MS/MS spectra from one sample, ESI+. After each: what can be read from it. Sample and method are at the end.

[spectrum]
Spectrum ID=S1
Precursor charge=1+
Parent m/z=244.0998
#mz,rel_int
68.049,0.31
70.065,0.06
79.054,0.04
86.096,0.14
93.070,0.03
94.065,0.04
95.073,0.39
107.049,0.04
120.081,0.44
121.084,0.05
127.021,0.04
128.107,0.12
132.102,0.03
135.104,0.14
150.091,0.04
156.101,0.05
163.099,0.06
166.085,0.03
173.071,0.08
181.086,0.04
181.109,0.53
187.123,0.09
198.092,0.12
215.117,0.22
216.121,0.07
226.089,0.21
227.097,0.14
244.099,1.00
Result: Mass differences fit H2O to 226.089. Tentative formulas, best first: C11H18NO3S+ (75% of fragment height). The first would be C11H17NO3S as [M+H]+. Under C11H18NO3S+: fragments: 226.089 C11H16NO2S+, 181.086 C10H13O3+, 166.085 C9H12NO2+, 156.101 C8H14NO2+, 150.091 C9H12NO+, 132.102 C6H14NO2+, 128.107 C7H14NO+, 127.021 C6H7OS+, 120.081 C8H10N+, 107.049 C7H7O+, 94.065 C6H8N+, 93.070 C7H9+, 86.096 C5H12N+, 79.054 C6H7+, 70.065 C4H8N+, 68.049 C4H6N+. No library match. Retention 167 s.

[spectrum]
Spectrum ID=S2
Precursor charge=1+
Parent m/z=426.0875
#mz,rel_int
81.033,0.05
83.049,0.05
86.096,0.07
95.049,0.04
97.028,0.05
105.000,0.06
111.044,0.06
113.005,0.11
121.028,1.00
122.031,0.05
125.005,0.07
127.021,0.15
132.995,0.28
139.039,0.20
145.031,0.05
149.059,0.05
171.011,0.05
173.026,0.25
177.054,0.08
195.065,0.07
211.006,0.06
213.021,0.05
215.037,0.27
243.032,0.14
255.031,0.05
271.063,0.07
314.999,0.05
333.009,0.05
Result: C15H24NO9S2+; most likely C15H20O9S2 as [M+NH4]+. No structure assigned. Retention 172 s.
Peak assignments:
- 81.033 = C5H5O+
- 83.049 = C5H7O+
- 95.049 = C6H7O+
- 97.028 = C5H5O2+
- 105.000 = C3H5O2S+
- 111.044 = C6H7O2+
- 113.005 = C5H5OS+
- 121.028 = C7H5O2+
- 125.005 = C6H5OS+
- 127.021 = C6H7OS+
- 132.995 = C4H5O3S+
- 139.039 = C7H7O3+
- 145.031 = C6H9O2S+
- 149.059 = C9H9O2+
- 171.011 = C7H7O3S+
- 173.026 = C7H9O3S+
- 177.054 = C10H9O3+
- 195.065 = C10H11O4+
- 211.006 = C9H7O4S+
- 213.021 = C9H9O4S+
- 215.037 = C9H11O4S+
- 243.032 = C10H11O5S+
- 255.031 = C11H11O5S+
- 271.063 = C12H15O5S+
- 314.999 = C12H11O6S2+
- 333.009 = C12H13O7S2+ loss of C3H11NO2

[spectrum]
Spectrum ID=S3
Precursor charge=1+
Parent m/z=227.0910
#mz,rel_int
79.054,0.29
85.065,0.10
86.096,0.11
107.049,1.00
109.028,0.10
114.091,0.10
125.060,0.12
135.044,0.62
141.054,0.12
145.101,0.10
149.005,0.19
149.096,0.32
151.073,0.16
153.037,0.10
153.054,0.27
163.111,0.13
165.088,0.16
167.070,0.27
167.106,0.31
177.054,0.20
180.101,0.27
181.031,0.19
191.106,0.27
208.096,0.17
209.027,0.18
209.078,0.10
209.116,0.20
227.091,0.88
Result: Mass differences fit C2H4O2 to 167.070. Fragments with one fitting formula: 153.054 C8H9O3+, 149.096 C10H13O+, 141.054 C7H9O3+, 125.060 C7H9O2+, 109.028 C6H5O2+, 107.049 C7H7O+, 85.065 C5H9O+, 79.054 C6H7+. No confident formula. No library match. Retention 172 s.

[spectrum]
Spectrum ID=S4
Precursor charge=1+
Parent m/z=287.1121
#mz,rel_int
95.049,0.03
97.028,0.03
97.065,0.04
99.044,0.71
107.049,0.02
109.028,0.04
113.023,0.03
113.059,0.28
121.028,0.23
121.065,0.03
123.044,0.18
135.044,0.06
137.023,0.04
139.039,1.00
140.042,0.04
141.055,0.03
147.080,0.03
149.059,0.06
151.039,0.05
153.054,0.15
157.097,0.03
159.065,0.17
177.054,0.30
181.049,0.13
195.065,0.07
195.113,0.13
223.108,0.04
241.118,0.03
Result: C13H19O7+; most likely C13H18O7 as [M+H]+. No structure assigned. Retention 166 s.
Peak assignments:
- 99.044 = C5H7O2+
- 113.059 = C6H9O2+
- 121.028 = C7H5O2+
- 123.044 = C7H7O2+
- 135.044 = C8H7O2+
- 139.039 = C7H7O3+
- 149.059 = C9H9O2+
- 151.039 = C8H7O3+
- 153.054 = C8H9O3+
- 159.065 = C7H11O4+
- 177.054 = C10H9O3+
- 181.049 = C9H9O4+
- 195.065 = C10H11O4+ loss of C3H8O3

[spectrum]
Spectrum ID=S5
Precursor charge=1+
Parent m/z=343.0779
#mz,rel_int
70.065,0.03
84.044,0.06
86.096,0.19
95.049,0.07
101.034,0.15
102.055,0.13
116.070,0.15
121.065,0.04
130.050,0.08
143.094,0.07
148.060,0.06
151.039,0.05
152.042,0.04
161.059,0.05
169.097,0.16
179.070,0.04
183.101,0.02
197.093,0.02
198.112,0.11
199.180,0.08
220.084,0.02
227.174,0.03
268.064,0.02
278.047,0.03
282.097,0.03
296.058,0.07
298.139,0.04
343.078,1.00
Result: Fragments with one fitting formula: 169.097 C8H13N2O2+, 148.060 C5H10NO4+, 130.050 C5H8NO3+, 121.065 C8H9O+, 116.070 C5H10NO2+, 102.055 C4H8NO2+, 101.034 C3H5N2O2+, 95.049 C6H7O+, 86.096 C5H12N+, 84.044 C4H6NO+, 70.065 C4H8N+. Tentative formulas, best first: C14H19N2O4S2+ (83% of fragment height). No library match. Retention 167 s.

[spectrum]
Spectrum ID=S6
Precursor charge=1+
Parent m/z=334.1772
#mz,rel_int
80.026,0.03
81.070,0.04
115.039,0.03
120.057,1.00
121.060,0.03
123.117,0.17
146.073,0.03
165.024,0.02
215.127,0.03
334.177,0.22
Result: C16H29ClNO4+; most likely C16H28ClNO4 as [M+H]+. No structure assigned. Retention 174 s.
Structure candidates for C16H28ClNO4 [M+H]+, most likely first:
- CC1(C)CC(OC(=O)CCCC(=O)O)CC(C)(C)N1CCCl (in silico), p=0.14
- something else, p=0.86
Peak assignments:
- 81.070 = C6H9+
- 120.057 = C5H11ClN+
- 123.117 = C9H15+
- 334.177 = C16H29ClNO4+ precursor

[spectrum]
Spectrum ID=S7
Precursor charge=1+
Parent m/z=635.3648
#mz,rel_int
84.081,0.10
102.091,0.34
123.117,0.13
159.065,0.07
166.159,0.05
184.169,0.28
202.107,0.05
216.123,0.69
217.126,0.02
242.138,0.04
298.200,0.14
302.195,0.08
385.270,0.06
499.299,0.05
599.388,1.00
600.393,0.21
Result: Mass differences fit HCl to 599.388. Fragments with one fitting formula: 159.065 C7H11O4+, 123.117 C9H15+, 102.091 C5H12NO+, 84.081 C5H10N+. No confident formula. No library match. Retention 168 s.

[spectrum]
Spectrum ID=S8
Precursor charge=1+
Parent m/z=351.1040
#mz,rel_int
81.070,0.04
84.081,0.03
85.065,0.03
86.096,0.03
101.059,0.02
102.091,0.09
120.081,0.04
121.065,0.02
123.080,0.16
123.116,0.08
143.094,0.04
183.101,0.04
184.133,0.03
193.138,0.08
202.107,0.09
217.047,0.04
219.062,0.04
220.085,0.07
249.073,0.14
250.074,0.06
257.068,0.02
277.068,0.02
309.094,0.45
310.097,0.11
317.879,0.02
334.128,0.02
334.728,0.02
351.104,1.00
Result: C15H20NaO8+; most likely C15H20O8 as [M+Na]+. No structure assigned. A better scan would help confirm this. Retention 167 s.
Peak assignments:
- 81.070 = C6H9+
- 85.065 = C5H9O+
- 101.059 = C5H9O2+
- 121.065 = C8H9O+
- 123.080 = C8H11O+
- 123.116 = C9H15+
- 183.101 = C10H15O3+
- 217.047 = C10H10NaO4+
- 219.062 = C10H12NaO4+
- 249.073 = C11H14NaO5+
- 277.068 = C12H14NaO6+ loss of C3H6O2
- 309.094 = C13H18NaO7+ loss of C2H2O
- 351.104 = C15H20NaO8+ precursor

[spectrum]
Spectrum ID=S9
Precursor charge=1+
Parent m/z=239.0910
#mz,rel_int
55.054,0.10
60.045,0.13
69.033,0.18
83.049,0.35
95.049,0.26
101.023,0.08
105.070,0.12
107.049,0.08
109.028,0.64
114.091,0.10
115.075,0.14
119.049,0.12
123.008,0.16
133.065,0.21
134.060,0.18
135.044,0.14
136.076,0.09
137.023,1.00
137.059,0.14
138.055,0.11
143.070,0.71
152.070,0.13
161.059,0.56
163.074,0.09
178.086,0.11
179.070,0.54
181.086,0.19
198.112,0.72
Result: C12H15O5+; most likely C12H14O5 as [M+H]+. No structure assigned. Retention 176 s.
Peak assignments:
- 55.054 = C4H7+
- 69.033 = C4H5O+
- 83.049 = C5H7O+
- 95.049 = C6H7O+
- 101.023 = C4H5O3+
- 105.070 = C8H9+
- 107.049 = C7H7O+
- 109.028 = C6H5O2+
- 115.075 = C6H11O2+
- 119.049 = C8H7O+
- 133.065 = C9H9O+
- 135.044 = C8H7O2+
- 137.023 = C7H5O3+
- 137.059 = C8H9O2+
- 143.070 = C7H11O3+ loss of C5H4O2
- 161.059 = C10H9O2+ loss of C2H6O3
- 179.070 = C10H11O3+ loss of C2H4O2
- 181.086 = C10H13O3+ loss of C2H2O2

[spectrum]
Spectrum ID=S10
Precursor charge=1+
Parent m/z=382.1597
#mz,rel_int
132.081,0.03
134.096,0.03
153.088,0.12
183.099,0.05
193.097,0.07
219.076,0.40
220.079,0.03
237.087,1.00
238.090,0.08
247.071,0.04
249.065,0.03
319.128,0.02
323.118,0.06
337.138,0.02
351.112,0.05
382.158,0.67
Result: Ion formula probably C17H24N3O7+. Retention 175 s.
Peak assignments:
- 193.097 = C10H13N2O2+
- 219.076 = C11H11N2O3+
- 237.087 = C11H13N2O4+
- 382.158 = C17H24N3O7+ precursor

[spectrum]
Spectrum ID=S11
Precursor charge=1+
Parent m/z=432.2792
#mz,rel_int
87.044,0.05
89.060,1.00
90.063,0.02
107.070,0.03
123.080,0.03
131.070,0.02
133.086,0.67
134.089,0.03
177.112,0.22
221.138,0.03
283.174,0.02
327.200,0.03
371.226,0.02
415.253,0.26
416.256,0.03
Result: Likely Nonaethylene glycol, OCCOCCOCCOCCOCCOCCOCCOCCOCCO (C18H38O10, [M+NH4]+). Likely class: Organooxygen compounds. Retention 173 s.
Structure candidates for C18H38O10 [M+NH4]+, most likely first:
- Nonaethylene glycol, OCCOCCOCCOCCOCCOCCOCCOCCOCCO, p=0.87
- something else, p=0.13
Peak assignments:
- 87.044 = C4H7O2+
- 89.060 = C4H9O2+ from *CCOCCO
- 133.086 = C6H13O3+ from *CCOCCOCCO
- 177.112 = C8H17O4+ from *CCOCCOCCOCCO
- 415.253 = C18H39O10+ loss of NH3

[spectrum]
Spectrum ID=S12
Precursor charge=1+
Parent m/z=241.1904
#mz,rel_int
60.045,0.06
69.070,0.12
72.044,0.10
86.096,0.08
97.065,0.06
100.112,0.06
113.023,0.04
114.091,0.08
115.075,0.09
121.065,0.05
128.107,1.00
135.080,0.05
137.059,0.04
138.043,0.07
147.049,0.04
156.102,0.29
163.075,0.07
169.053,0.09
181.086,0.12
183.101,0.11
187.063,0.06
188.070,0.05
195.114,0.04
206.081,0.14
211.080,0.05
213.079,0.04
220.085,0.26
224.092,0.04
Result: C13H25N2O2+; most likely C13H24N2O2 as [M+H]+. No structure assigned. A better scan would help confirm this. Retention 169 s.
Peak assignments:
- 60.045 = C2H6NO+
- 69.070 = C5H9+
- 72.044 = C3H6NO+
- 86.096 = C5H12N+
- 97.065 = C6H9O+
- 100.112 = C6H14N+
- 114.091 = C6H12NO+
- 115.075 = C6H11O2+
- 121.065 = C8H9O+
- 128.107 = C7H14NO+
- 156.102 = C8H14NO2+ loss of C5H11N

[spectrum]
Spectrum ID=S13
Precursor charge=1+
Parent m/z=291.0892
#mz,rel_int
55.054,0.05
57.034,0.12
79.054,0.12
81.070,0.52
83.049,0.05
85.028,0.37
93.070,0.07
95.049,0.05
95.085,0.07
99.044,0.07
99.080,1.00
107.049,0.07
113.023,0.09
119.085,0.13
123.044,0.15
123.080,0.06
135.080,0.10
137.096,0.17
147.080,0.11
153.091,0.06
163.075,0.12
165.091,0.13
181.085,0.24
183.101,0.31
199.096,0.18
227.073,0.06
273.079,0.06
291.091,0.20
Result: C12H19O6S+; most likely C12H18O6S as [M+H]+. No structure assigned. A better scan would help confirm this. Retention 172 s.
Peak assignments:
- 55.054 = C4H7+
- 57.034 = C3H5O+
- 79.054 = C6H7+
- 81.070 = C6H9+
- 83.049 = C5H7O+
- 85.028 = C4H5O2+
- 93.070 = C7H9+
- 95.049 = C6H7O+
- 95.085 = C7H11+
- 99.044 = C5H7O2+
- 99.080 = C6H11O+
- 107.049 = C7H7O+
- 113.023 = C5H5O3+
- 119.085 = C9H11+
- 123.044 = C7H7O2+
- 123.080 = C8H11O+
- 135.080 = C9H11O+
- 137.096 = C9H13O+
- 147.080 = C10H11O+
- 153.091 = C9H13O2+
- 163.075 = C10H11O2+
- 165.091 = C10H13O2+
- 181.085 = C10H13O3+
- 183.101 = C10H15O3+
- 199.096 = C10H15O4+ loss of C2H4O2S
- 227.073 = C11H15O3S+ loss of CH2O2 + H2O
- 273.079 = C12H17O5S+ loss of H2O
- 291.091 = C12H19O6S+ precursor

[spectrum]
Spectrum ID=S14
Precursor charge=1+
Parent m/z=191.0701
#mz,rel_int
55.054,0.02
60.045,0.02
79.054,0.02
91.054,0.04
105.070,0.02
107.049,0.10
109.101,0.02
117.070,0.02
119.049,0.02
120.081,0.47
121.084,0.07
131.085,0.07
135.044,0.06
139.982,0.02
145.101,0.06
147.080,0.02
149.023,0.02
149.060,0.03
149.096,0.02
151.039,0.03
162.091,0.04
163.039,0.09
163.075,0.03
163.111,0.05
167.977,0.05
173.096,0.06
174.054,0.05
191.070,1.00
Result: Mass differences fit C2H4 to 163.039. Fragments with one fitting formula: 131.085 C10H11+, 107.049 C7H7O+, 91.054 C7H7+, 79.054 C6H7+. No confident formula. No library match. Retention 170 s.

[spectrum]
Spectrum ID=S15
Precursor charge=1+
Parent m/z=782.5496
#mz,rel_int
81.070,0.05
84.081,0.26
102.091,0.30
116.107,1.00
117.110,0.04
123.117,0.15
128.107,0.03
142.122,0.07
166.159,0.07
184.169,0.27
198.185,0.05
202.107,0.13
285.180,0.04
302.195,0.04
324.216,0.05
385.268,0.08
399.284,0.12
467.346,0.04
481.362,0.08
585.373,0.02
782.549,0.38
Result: Fragments with one fitting formula: 166.159 C11H20N+, 142.122 C8H16NO+, 123.117 C9H15+, 116.107 C6H14NO+, 102.091 C5H12NO+, 84.081 C5H10N+. No confident formula. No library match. Retention 168 s.

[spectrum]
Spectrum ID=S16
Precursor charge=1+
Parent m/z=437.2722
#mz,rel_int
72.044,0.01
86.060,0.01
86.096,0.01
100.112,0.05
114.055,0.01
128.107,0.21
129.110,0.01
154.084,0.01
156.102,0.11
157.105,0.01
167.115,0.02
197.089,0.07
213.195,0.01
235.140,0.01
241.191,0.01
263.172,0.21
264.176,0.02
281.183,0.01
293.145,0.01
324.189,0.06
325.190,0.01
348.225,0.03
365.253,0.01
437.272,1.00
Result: Ion formula probably C20H38N4NaO5+. Retention 171 s.
Peak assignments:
- 72.044 = C3H6NO+
- 86.096 = C5H12N+
- 100.112 = C6H14N+
- 114.055 = C5H8NO2+
- 128.107 = C7H14NO+
- 154.084 = C6H13NNaO2+
- 156.102 = C8H14NO2+
- 167.115 = C7H16N2NaO+
- 197.089 = C7H14N2NaO3+
- 241.191 = C13H25N2O2+
- 263.172 = C13H24N2NaO2+
- 281.183 = C13H26N2NaO3+
- 324.189 = C14H27N3NaO4+
- 348.225 = C17H31N3NaO3+ loss of C3H7NO2
- 437.272 = C20H38N4NaO5+ precursor

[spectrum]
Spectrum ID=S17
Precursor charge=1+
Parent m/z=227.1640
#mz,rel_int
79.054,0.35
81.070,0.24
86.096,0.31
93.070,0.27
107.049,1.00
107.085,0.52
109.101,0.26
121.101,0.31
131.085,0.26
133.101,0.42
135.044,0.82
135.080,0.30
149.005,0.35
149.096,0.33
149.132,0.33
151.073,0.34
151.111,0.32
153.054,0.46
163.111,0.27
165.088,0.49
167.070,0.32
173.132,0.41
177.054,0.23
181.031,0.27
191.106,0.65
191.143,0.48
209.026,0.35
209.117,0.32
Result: Mass differences fit 2 H2O to 191.143, 3 H2O to 173.132. Fragments with one fitting formula: 151.111 C10H15O+, 149.132 C11H17+, 121.101 C9H13+, 109.101 C8H13+, 107.085 C8H11+, 93.070 C7H9+, 81.070 C6H9+, 79.054 C6H7+. No confident formula. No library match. Retention 175 s.

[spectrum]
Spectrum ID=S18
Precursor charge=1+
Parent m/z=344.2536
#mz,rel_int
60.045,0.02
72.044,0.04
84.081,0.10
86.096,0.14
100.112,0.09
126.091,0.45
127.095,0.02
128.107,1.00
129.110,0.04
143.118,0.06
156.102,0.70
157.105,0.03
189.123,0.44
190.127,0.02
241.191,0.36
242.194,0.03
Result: Ion formula probably C17H34N3O4+. Retention 175 s.
Peak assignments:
- 72.044 = C3H6NO+
- 84.081 = C5H10N+
- 86.096 = C5H12N+
- 100.112 = C6H14N+
- 126.091 = C7H12NO+
- 128.107 = C7H14NO+
- 143.118 = C7H15N2O+
- 156.102 = C8H14NO2+
- 189.123 = C8H17N2O3+
- 241.191 = C13H25N2O2+

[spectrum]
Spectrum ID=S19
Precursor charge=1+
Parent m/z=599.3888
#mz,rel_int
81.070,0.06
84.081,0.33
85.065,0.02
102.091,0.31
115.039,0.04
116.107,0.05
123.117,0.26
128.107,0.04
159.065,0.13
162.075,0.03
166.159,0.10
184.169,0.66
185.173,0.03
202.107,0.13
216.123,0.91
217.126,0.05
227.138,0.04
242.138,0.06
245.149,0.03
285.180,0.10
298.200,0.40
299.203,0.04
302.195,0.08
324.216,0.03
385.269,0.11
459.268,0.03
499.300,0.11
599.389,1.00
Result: Ion formula probably C31H55N2O9+. Retention 169 s.
Peak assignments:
- 81.070 = C6H9+
- 84.081 = C5H10N+
- 102.091 = C5H12NO+
- 115.039 = C5H7O3+
- 116.107 = C6H14NO+
- 123.117 = C9H15+
- 128.107 = C7H14NO+
- 159.065 = C7H11O4+
- 166.159 = C11H20N+
- 184.169 = C11H22NO+
- 202.107 = C9H16NO4+
- 216.123 = C10H18NO4+
- 227.138 = C11H19N2O3+
- 242.138 = C12H20NO4+
- 285.180 = C14H25N2O4+
- 298.200 = C16H28NO4+
- 302.195 = C15H28NO5+
- 385.269 = C20H37N2O5+
- 499.300 = C25H43N2O8+
- 599.389 = C31H55N2O9+ precursor

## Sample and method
Organism: Alternaria
MS platform: Q Exactive
Study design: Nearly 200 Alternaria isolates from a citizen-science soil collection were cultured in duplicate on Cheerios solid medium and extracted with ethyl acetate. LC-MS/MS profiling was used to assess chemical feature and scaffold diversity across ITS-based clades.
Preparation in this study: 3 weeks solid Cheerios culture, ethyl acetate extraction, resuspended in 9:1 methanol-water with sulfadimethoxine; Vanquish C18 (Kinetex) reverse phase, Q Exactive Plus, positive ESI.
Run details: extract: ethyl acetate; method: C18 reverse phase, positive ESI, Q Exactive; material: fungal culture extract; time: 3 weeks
Title: Chemical and Genetic Fungal Diversity
Tags: LCMS, ALTERNARIA
